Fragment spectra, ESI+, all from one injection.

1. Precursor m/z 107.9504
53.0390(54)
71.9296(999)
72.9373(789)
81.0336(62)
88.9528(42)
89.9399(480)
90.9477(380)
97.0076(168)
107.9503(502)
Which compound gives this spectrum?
Likely inorganic or metal-containing ion. Eluted at 12.4 min.

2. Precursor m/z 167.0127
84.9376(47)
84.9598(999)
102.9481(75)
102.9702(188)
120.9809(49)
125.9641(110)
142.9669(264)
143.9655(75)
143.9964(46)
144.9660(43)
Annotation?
Likely inorganic or metal-containing ion. Eluted at 12.4 min.

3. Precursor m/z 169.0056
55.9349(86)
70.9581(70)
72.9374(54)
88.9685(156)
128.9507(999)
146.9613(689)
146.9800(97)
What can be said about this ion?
Likely inorganic or metal-containing ion. Eluted at 12.4 min.

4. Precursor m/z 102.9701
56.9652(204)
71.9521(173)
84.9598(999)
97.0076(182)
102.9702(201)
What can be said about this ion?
Likely inorganic or metal-containing ion. Eluted at 12.5 min.

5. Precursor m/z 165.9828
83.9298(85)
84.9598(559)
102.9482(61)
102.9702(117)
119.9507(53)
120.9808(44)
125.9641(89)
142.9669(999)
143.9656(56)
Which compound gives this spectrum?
Likely inorganic or metal-containing ion. Eluted at 12.4 min.

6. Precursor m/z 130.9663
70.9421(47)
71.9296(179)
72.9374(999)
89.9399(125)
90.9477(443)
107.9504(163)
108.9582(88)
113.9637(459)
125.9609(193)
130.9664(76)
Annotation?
Likely inorganic or metal-containing ion. Eluted at 12.4 min.

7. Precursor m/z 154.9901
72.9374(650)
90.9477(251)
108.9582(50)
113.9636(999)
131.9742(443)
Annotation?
Likely inorganic or metal-containing ion. Eluted at 12.5 min.

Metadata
Acquired on: Q Exactive
Study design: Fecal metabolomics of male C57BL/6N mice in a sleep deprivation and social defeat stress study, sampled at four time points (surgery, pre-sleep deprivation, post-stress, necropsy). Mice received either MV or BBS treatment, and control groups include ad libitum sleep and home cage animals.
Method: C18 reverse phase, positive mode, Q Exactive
Run type: blank
Data set: ONR Primary - Stool
Keywords: sleep, GNPS, ONR, Stool, Metabolomics
